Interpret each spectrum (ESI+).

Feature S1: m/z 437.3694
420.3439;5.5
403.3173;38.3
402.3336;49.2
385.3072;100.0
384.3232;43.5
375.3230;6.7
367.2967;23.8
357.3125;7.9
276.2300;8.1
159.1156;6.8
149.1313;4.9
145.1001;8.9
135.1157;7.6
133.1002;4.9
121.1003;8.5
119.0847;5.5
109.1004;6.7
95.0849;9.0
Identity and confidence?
Tentative composition C26H49N2O3+. This scan alone may not settle the call. It comes off at 13.0 min.

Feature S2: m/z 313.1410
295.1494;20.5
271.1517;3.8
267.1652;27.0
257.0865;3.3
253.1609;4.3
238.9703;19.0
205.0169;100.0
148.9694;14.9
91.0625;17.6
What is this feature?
Ion formula C19H21O4+; adduct and structure open. This scan alone may not settle the call. Much of the strong signal is not assigned to this ion. It comes off at 13.4 min.

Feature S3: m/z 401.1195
384.9496;12.0
383.2127;28.6
363.2471;15.1
344.9705;9.2
341.2028;11.1
331.2207;12.0
319.2225;10.2
303.2261;63.9
293.1694;9.7
283.1231;12.4
278.1802;10.0
233.1492;29.9
201.1103;70.0
183.0999;35.0 C10H15O3+
129.0535;72.2 C6H9O3+
119.0845;44.4 C9H11+
111.0431;100.0 C6H7O2+
101.0587;28.2 C5H9O2+
Best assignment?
Tentative composition C21H21O8+. It comes off at 13.8 min.

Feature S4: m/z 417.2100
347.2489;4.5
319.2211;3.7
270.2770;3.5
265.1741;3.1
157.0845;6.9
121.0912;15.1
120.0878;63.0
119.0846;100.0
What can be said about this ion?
Ranked ion formulas (unconfirmed): C21H29N4O5+ 0.30. Low-mass fragments fit 157.0845 C8H13O3+, 119.0846 C9H11+. It comes off at 14.3 min.

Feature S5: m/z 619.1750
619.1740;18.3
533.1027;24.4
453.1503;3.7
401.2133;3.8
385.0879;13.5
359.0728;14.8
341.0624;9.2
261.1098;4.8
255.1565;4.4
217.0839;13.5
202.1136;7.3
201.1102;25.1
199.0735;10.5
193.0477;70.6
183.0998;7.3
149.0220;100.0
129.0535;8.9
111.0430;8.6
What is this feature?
Ranked ion formulas (unconfirmed): C33H31O12+ 0.67. The first would be C33H30O12 as [M+H]+. Assuming C33H31O12+: assigned ions: 533.1027 C28H21O11+, 385.0879 C20H17O8+, 359.0728 C18H15O8+, 341.0624 C18H13O7+, 261.1098 C15H17O4+, 217.0839 C13H13O3+, 201.1102 C10H17O4+, 199.0735 C13H11O2+, 193.0477 C10H9O4+, 183.0998 C10H15O3+, 149.0220 C8H5O3+, 129.0535 C6H9O3+, 111.0430 C6H7O2+. It comes off at 12.9 min.

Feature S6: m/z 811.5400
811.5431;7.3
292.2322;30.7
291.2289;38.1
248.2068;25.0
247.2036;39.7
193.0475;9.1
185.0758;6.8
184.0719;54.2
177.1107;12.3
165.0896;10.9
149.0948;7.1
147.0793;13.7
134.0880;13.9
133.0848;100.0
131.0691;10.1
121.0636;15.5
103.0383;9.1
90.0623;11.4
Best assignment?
Low-mass fragments fit 149.0948 C10H13O+, 133.0848 C6H13O3+, 131.0691 C6H11O3+, 121.0636 C8H9O+, 103.0383 C4H7O3+. Often a marker: 133.0848 (polyethylene glycol unit); isomers are possible. It comes off at 14.2 min.

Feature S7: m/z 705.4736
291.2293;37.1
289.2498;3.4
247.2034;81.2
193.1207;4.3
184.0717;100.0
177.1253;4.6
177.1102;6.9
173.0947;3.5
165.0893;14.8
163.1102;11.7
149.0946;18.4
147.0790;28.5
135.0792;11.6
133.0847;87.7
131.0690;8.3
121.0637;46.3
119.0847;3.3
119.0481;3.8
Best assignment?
Low-mass fragments fit 163.1102 C11H15O+, 149.0946 C10H13O+, 135.0792 C9H11O+, 133.0847 C6H13O3+, 131.0690 C6H11O3+, 121.0637 C8H9O+. Often a marker: 133.0847 (polyethylene glycol unit); isomers are possible. It comes off at 14.3 min.

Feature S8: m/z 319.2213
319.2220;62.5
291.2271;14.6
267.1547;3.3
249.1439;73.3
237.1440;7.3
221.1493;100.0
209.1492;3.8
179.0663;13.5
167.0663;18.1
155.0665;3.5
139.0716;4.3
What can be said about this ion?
Ranked ion formulas (unconfirmed): C18H32NaO3+ 0.24. Neutral losses: CO to 291.2271. It comes off at 13.5 min.

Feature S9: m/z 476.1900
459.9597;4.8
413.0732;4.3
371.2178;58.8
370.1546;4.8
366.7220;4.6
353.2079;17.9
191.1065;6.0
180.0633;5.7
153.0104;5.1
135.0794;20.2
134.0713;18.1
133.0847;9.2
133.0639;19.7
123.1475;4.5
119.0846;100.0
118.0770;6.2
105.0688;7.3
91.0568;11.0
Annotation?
Ranked ion formulas (unconfirmed): C23H31N3O6P+ 0.23. Low-mass fragments fit 135.0794 C9H11O+, 133.0847 C6H13O3+, 119.0846 C9H11+, 105.0688 C8H9+. It comes off at 13.6 min.

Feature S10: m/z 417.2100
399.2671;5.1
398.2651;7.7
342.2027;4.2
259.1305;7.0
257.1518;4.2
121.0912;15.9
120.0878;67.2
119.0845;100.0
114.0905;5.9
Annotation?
Ranked ion formulas (unconfirmed): C21H29N4O5+ 0.24. Low-mass fragments fit 119.0845 C9H11+, 114.0905 C6H12NO+. It comes off at 13.1 min.

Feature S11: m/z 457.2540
245.1490;3.8
161.1312;100.0 C12H17+
135.0794;4.3 C9H11O+
133.1001;22.4 C10H13+
119.0846;48.9 C9H11+
Best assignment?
Tentative composition C27H37O6+. This scan alone may not settle the call. It comes off at 13.1 min.

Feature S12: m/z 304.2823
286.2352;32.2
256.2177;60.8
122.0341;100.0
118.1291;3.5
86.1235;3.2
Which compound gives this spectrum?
Tentative composition C17H38NO3+. This scan alone may not settle the call. It comes off at 13.8 min.

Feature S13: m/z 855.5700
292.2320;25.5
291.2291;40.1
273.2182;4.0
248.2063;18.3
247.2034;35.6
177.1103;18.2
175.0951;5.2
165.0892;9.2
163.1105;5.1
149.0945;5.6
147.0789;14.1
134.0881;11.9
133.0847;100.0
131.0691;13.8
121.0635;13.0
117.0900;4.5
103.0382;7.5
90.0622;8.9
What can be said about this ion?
Low-mass fragments fit 163.1105 C11H15O+, 149.0945 C10H13O+, 133.0847 C6H13O3+, 131.0691 C6H11O3+, 121.0635 C8H9O+, 103.0382 C4H7O3+. Often a marker: 133.0847 (polyethylene glycol unit); isomers are possible. It comes off at 13.9 min.

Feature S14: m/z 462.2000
392.2815;10.4
391.2778;23.1
348.2545;3.9
347.2526;8.0
151.0752;3.4
150.0663;3.7
136.0820;4.9
135.0788;7.9 C9H11O+
135.0708;6.3
134.0669;21.9
133.0636;40.0 C9H9O+
121.0909;14.1
120.0876;48.9
119.0845;100.0 C9H11+
107.0846;3.9
97.0274;3.1
Annotation?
Tentative composition C26H28N3O5+. This scan alone may not settle the call. It comes off at 12.9 min.

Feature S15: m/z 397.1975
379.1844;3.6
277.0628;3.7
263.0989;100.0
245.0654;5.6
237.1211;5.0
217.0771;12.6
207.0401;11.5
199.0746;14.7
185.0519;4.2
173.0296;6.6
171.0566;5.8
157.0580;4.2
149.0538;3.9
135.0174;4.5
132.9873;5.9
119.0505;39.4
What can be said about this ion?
Ion formula C24H29O5+; adduct and structure open. This scan alone may not settle the call. Much of the strong signal is not assigned to this ion. It comes off at 14.0 min.

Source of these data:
Sample origin: Homo sapiens
Mass spectrometer: LTQ Orbitrap Velos
Preparation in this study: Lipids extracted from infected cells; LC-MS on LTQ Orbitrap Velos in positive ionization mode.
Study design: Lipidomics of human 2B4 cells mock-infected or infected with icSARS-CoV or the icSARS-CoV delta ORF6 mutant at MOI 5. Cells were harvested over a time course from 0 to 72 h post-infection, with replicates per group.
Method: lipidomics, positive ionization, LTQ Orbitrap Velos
Dose: MOI 5
Treatment: icSARS-CoV delta ORF6 mutant infection
Strain: 2B4
Time: 48 h post-infection
Material: cells
Data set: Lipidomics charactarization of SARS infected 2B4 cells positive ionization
Tags: proteomics
Repository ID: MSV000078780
